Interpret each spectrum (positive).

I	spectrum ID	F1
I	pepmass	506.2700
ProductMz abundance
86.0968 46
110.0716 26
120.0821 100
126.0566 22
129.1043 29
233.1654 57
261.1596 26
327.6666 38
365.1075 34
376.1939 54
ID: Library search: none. No formula scored well. Small ions: 86.0968 C5H12N+. Often a marker: 86.0968 (leucine or isoleucine immonium); isomers are possible. Elutes at 3.5 min.

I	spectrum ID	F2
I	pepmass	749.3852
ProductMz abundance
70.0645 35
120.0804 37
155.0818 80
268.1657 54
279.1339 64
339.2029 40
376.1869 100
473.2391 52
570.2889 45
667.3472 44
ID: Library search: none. No formula scored well. Small ions: 120.0804 C8H10N+, 70.0645 C4H8N+. Often a marker: 120.0804 (phenylalanine immonium), 70.0645 (proline immonium); isomers are possible. Elutes at 4.4 min.

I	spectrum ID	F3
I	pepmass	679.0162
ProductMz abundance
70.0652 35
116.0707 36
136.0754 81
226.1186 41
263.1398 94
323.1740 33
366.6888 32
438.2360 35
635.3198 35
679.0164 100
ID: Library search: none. No formula scored well. Small ions: 116.0707 C5H10NO2+, 70.0652 C4H8N+. Often a marker: 70.0652 (proline immonium); isomers are possible. Elutes at 3.9 min.

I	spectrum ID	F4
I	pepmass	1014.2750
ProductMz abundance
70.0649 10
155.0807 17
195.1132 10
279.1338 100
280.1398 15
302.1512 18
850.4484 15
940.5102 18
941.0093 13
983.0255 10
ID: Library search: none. No formula scored well. Small ions: 70.0649 C4H8N+. Elutes at 4.4 min.

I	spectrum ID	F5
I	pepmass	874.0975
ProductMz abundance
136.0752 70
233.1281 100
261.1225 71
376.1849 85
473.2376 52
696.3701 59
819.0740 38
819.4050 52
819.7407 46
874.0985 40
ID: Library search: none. No formula scored well. Elutes at 4.5 min.

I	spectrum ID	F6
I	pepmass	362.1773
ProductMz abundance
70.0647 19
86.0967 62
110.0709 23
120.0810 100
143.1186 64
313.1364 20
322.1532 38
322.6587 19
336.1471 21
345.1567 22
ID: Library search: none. No formula scored well. Small ions: 143.1186 C7H15N2O+, 120.0810 C8H10N+, 86.0967 C5H12N+. Often a marker: 120.0810 (phenylalanine immonium), 86.0967 (leucine or isoleucine immonium); isomers are possible. Elutes at 3.8 min.

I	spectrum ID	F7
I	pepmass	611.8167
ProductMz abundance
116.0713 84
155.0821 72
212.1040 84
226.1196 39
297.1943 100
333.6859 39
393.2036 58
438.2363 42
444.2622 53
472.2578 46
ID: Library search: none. No formula scored well. Small ions: 116.0713 C5H10NO2+. Elutes at 3.7 min.

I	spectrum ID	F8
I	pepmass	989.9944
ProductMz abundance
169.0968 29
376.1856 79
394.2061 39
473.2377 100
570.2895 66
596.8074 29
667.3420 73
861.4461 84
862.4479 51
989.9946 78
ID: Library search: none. No formula scored well. Elutes at 4.2 min.

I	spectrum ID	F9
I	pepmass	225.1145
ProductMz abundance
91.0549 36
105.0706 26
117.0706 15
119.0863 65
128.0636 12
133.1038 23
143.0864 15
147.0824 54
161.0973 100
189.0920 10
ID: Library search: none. No formula scored well. Losses from the precursor: CH2O2 + H2O to 161.0973. Small ions: 119.0863 C9H11+, 105.0706 C8H9+, 91.0549 C7H7+. Often a marker: 91.0549 (benzyl or tropylium); isomers are possible. Elutes at 3.2 min.

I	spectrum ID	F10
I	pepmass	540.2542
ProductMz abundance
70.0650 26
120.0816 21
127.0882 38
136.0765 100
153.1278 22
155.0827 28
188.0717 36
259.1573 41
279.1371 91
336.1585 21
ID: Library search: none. No formula scored well. Small ions: 153.1278 C10H17O+, 136.0765 C8H10NO+, 70.0650 C4H8N+. Often a marker: 136.0765 (tyrosine immonium), 70.0650 (proline immonium); isomers are possible. Elutes at 3.4 min.

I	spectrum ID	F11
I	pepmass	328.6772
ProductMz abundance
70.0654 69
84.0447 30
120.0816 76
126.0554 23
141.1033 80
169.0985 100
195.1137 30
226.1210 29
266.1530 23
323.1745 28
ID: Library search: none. No formula scored well. Small ions: 120.0816 C8H10N+, 84.0447 C4H6NO+, 70.0654 C4H8N+. Often a marker: 120.0816 (phenylalanine immonium), 84.0447 (glutamate or glutamine fragment), 70.0654 (proline immonium); isomers are possible. Elutes at 3.3 min.

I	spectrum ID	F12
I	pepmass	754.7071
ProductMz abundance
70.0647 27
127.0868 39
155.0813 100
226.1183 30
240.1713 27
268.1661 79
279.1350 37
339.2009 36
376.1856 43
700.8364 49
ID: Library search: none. No formula scored well. Small ions: 70.0647 C4H8N+. Often a marker: 70.0647 (proline immonium); isomers are possible. Elutes at 4.4 min.

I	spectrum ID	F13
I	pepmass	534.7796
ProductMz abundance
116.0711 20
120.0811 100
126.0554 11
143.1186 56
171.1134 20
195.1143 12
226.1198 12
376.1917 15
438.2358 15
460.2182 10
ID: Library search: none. No formula scored well. Small ions: 143.1186 C7H15N2O+, 120.0811 C8H10N+, 116.0711 C5H10NO2+. Often a marker: 120.0811 (phenylalanine immonium); isomers are possible. Elutes at 3.7 min.

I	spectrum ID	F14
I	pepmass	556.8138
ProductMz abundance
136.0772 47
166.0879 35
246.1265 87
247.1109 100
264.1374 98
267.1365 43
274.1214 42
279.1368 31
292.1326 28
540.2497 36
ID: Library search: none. No formula scored well. Elutes at 3.2 min.

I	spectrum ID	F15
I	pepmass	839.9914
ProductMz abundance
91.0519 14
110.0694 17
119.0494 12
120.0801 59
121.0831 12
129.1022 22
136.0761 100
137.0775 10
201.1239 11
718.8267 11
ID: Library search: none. No formula scored well. Small ions: 136.0761 C8H10NO+, 120.0801 C8H10N+. Often a marker: 136.0761 (tyrosine immonium), 120.0801 (phenylalanine immonium); isomers are possible. Elutes at 4.6 min.

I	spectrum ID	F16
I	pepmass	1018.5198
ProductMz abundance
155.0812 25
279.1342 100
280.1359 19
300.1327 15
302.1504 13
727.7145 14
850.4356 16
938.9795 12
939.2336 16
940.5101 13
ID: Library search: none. No formula scored well. Elutes at 4.4 min.

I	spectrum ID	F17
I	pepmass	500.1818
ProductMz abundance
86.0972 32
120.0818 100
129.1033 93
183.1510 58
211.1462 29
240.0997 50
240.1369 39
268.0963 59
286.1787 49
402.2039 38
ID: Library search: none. No formula scored well. Losses from the precursor: H3PO4 to 402.2039. Small ions: 129.1033 C6H13N2O+, 120.0818 C8H10N+, 86.0972 C5H12N+. Often a marker: 120.0818 (phenylalanine immonium), 86.0972 (leucine or isoleucine immonium); isomers are possible. Elutes at 3.4 min.

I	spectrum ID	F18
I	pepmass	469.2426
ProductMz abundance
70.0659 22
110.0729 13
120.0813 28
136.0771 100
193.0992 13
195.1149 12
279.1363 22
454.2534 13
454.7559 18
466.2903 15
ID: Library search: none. No formula scored well. Small ions: 120.0813 C8H10N+, 70.0659 C4H8N+. Often a marker: 120.0813 (phenylalanine immonium), 70.0659 (proline immonium); isomers are possible. Elutes at 3.5 min.

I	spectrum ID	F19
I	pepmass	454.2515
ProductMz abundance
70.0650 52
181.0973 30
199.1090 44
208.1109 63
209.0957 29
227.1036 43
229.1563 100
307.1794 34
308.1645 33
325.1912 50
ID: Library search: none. No formula scored well. Small ions: 70.0650 C4H8N+. Often a marker: 70.0650 (proline immonium); isomers are possible. Elutes at 3.3 min.

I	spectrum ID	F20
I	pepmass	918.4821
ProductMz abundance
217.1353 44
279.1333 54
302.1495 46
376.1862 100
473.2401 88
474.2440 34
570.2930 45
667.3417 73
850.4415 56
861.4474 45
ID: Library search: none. No formula scored well. Elutes at 4.5 min.

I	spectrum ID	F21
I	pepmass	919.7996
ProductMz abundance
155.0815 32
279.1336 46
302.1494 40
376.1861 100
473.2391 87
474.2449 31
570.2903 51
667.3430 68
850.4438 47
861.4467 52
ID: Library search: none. No formula scored well. Elutes at 4.5 min.

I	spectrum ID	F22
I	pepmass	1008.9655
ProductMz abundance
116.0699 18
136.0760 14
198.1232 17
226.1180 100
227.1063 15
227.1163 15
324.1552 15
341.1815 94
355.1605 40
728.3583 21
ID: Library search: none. No formula scored well. Small ions: 116.0699 C5H10NO2+. Elutes at 4.1 min.

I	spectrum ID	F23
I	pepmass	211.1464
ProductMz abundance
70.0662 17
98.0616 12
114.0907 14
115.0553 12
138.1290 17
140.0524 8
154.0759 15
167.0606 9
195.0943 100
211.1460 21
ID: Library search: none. No formula scored well. Small ions: 70.0662 C4H8N+. Often a marker: 70.0662 (proline immonium); isomers are possible. Elutes at 3.2 min.

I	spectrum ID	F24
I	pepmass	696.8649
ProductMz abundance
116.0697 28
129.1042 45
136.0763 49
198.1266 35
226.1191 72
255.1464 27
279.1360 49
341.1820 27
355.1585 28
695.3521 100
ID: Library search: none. No formula scored well. Small ions: 136.0763 C8H10NO+, 116.0697 C5H10NO2+. Often a marker: 136.0763 (tyrosine immonium); isomers are possible. Elutes at 3.5 min.

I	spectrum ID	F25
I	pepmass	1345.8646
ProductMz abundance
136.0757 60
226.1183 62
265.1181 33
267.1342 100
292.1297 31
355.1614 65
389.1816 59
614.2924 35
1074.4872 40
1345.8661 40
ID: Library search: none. No formula scored well. Elutes at 4.3 min.

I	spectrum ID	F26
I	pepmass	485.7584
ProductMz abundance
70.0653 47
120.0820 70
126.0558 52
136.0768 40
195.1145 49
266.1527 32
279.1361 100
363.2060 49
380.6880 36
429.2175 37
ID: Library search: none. No formula scored well. Small ions: 136.0768 C8H10NO+, 126.0558 C6H8NO2+, 70.0653 C4H8N+. Often a marker: 136.0768 (tyrosine immonium), 70.0653 (proline immonium); isomers are possible. Elutes at 3.4 min.

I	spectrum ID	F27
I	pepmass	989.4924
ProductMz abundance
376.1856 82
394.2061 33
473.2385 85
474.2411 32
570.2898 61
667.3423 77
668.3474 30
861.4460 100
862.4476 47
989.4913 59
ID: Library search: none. No formula scored well. Elutes at 4.2 min.

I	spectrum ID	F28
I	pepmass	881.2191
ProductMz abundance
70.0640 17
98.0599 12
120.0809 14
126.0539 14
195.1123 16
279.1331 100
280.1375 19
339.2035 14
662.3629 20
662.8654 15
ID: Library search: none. No formula scored well. Small ions: 120.0809 C8H10N+, 70.0640 C4H8N+. Often a marker: 70.0640 (proline immonium); isomers are possible. Elutes at 4.3 min.

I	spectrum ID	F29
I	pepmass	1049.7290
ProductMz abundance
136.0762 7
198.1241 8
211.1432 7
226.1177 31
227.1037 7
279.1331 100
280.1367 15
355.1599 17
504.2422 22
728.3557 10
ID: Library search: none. No formula scored well. Small ions: 136.0762 C8H10NO+. Elutes at 4.1 min.

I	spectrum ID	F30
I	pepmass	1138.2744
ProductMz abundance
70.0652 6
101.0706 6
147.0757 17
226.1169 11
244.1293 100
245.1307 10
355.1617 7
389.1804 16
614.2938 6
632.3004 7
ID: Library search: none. No formula scored well. Small ions: 147.0757 C5H11N2O3+, 101.0706 C4H9N2O+, 70.0652 C4H8N+. Elutes at 4.1 min.

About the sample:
Sample origin: Homo sapiens
MS platform: maXis
Sample metadata: treatment: before tooth brushing; material: saliva; extract: methanol; time: time point 8
Dataset: SEED - Saliva Metabolomics
Keywords: SEED, Saliva
